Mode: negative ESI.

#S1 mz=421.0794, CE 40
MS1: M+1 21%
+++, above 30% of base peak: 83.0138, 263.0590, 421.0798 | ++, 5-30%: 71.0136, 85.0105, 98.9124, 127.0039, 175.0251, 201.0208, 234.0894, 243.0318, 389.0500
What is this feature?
Reads as metal adduct ion. Estimated probability 0.51. Observed at 8.4 min.

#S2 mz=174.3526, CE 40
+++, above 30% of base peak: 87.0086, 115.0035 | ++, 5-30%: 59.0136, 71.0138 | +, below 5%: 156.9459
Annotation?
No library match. No confident formula. The spectrum may be mixed. Observed at 8.4 min.

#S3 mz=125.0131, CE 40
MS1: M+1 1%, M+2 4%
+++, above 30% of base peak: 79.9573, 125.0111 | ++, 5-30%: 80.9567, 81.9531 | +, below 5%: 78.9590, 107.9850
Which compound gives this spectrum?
Reads as inorganic or metal-containing ion. Estimated probability 0.80. Observed at 8.5 min.

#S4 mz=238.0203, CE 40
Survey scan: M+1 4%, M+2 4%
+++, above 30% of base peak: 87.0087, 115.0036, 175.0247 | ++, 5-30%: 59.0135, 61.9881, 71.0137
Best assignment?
Ion formula probably C6H8NO9-. Estimated probability 0.66. Observed at 8.4 min.
Annotated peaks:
115.0036 = C4H3O4-
87.0087 = C3H3O3-
71.0137 = C3H3O2-
59.0135 = C2H3O2-

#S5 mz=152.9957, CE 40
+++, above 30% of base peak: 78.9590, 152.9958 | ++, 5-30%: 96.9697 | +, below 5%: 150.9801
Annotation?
Reads as inorganic or metal-containing ion. Estimated probability 0.80. Observed at 8.5 min.

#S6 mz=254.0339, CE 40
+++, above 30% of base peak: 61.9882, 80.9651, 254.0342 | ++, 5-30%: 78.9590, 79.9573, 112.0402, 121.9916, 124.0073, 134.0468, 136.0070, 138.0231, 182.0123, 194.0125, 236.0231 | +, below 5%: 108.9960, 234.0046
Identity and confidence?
Ion formula probably C7H12NO7S-. Estimated probability 0.73. The spectrum may be mixed. Observed at 8.5 min.
Annotated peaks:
254.0342 = precursor
236.0231 = C7H10NO6S- loss of H2O
194.0125 = C5H8NO5S- loss of C2H4O2
182.0123 = C4H8NO5S- loss of C3H4O2
138.0231 = C3H8NO3S-
136.0070 = C3H6NO3S-
124.0073 = C2H6NO3S-
121.9916 = C2H4NO3S-
112.0402 = C5H6NO2-
108.9960 = C2H5O3S-
80.9651 = HO3S-

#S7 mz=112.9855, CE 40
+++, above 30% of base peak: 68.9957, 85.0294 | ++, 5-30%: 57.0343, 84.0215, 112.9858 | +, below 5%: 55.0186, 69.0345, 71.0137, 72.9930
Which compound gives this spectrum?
[M-H]- of C2HF3O2; best candidate, uncertain: Trifluoroacetic acid, O=C(O)C(F)(F)F. This spectrum alone may not be enough to confirm it. Estimated probability 0.58. The spectrum may be mixed. Observed at 8.4 min.
Possible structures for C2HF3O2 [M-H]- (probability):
Trifluoroacetic acid, O=C(O)C(F)(F)F: 0.58
none of these: 0.42
Annotated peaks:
112.9858 = precursor
68.9957 = CF3- loss of CO2

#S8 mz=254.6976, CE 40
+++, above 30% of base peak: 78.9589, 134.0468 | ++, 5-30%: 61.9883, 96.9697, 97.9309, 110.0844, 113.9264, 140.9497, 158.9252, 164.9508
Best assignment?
Reads as inorganic or metal-containing ion. Estimated probability 0.80. Observed at 8.5 min.

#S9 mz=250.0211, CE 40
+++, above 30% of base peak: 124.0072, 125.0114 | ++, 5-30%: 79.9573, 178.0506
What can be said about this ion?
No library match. No confident formula. The spectrum may be mixed. Observed at 8.5 min.

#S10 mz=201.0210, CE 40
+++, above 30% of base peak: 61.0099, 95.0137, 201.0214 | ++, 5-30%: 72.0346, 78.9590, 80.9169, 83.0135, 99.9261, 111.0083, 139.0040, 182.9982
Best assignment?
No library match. No confident formula. Observed at 8.4 min.

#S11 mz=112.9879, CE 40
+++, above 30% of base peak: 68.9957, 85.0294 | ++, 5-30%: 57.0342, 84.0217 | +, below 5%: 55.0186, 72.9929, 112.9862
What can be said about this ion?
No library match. No confident formula. The spectrum may be mixed. Observed at 8.4 min.

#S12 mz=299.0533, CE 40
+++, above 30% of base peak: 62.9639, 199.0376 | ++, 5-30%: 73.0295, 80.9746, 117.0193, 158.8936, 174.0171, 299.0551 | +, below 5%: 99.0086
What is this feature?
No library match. Ranked ion formulas (unconfirmed): C9H16O9P- 0.87. Under C9H16O9P-: fragments: 199.0376 C5H12O6P-, 117.0193 C4H5O4-, 80.9746 H2O3P-, 73.0295 C3H5O2-. Observed at 8.4 min.

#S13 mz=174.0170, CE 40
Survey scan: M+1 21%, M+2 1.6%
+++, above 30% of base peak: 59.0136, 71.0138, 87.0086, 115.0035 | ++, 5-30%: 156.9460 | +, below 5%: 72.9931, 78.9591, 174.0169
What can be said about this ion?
Ion C7H5NNaO3-, likely [M+Na-2H]- of C7H7NO3; structure open. This ion alone may not settle the call. Estimated probability 0.84. Observed at 8.4 min.
Annotated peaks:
174.0169 = precursor
87.0086 = C3H3O3- loss of C4H2NNa
71.0138 = C3H3O2-
59.0136 = C2H3O2-

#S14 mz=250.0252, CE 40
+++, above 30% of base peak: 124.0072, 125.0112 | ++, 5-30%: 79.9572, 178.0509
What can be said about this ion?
Ion formula probably C4H13N2O6S2-. What was isolated is the M+1 isotope of that ion. Estimated probability 0.72. The spectrum may be mixed. Observed at 8.5 min.

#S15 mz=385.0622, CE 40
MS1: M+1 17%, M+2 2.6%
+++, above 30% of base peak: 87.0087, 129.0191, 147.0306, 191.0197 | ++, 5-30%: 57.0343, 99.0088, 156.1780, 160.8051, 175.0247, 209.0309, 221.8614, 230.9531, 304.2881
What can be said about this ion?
Ion formula probably C12H17O14-. This ion alone may not settle the call. Estimated probability 0.86. Observed at 8.4 min.
Annotated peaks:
209.0309 = C6H9O8-
191.0197 = C6H7O7-
175.0247 = C6H7O6-
147.0306 = C5H7O5-
129.0191 = C5H5O4-
99.0088 = C4H3O3-
87.0087 = C3H3O3-
57.0343 = C3H5O-

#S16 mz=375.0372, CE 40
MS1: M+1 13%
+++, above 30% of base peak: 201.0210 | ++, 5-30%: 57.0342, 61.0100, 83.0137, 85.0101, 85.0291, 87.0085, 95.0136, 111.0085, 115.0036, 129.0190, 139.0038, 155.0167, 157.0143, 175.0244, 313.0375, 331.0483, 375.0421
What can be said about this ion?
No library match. No confident formula. Losses from the precursor: CO2 to 331.0483. Observed at 8.4 min.

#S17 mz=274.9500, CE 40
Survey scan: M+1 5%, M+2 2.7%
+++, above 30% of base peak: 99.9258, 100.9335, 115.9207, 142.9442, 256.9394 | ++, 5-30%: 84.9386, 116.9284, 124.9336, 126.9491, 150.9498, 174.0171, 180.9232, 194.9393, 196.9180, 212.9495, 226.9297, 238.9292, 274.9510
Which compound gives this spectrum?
Reads as inorganic or metal-containing ion. Estimated probability 0.80. Observed at 8.5 min.

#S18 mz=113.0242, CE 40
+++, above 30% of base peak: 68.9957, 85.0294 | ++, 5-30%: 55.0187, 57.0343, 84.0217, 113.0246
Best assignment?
Ion C5H5O3-, likely [M-H]- of C5H6O3; structure open. Some main peaks are unassigned, so the spectrum may be mixed. The spectrum may be mixed. Observed at 8.4 min.

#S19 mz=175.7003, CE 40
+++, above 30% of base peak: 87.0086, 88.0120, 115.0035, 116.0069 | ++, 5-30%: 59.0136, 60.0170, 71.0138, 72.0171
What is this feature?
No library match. No confident formula. The spectrum may be mixed. Observed at 8.4 min.

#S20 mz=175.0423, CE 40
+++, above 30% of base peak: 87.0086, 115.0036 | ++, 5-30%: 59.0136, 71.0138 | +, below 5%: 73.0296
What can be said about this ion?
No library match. No confident formula. The spectrum may be mixed. Observed at 8.4 min.

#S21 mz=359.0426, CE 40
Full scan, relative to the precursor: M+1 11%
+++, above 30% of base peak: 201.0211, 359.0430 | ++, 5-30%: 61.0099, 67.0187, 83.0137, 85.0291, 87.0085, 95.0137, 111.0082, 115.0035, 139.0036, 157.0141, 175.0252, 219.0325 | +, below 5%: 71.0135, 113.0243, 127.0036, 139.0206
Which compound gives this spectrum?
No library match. No confident formula. Observed at 8.5 min.

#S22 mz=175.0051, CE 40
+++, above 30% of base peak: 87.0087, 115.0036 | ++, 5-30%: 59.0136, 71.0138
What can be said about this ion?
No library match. No confident formula. The spectrum may be mixed. Observed at 8.4 min.

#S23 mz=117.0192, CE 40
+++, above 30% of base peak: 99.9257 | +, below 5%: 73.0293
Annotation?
Ion formula C4H5O4-; adduct and structure open. The spectrum may be mixed. Observed at 8.4 min.

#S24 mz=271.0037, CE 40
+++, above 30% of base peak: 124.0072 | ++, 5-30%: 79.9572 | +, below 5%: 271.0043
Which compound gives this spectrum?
Ion formula probably C4H12N2NaO6S2-. This ion alone may not settle the call. Estimated probability 0.75. Observed at 8.4 min.
Annotated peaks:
271.0043 = precursor
124.0072 = C2H6NO3S-

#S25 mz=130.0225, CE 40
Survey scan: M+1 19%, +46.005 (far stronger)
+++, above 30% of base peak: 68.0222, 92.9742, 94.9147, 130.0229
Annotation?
Ion formula probably C5H5O4-. What was isolated is the M+1 isotope of that ion. Observed at 8.4 min.

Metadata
Mass spectrometer: Thermo Q Exactive HF-X Orbitrap
Run type: pooled QC
Method: data-dependent MS/MS, negative mode
Sample: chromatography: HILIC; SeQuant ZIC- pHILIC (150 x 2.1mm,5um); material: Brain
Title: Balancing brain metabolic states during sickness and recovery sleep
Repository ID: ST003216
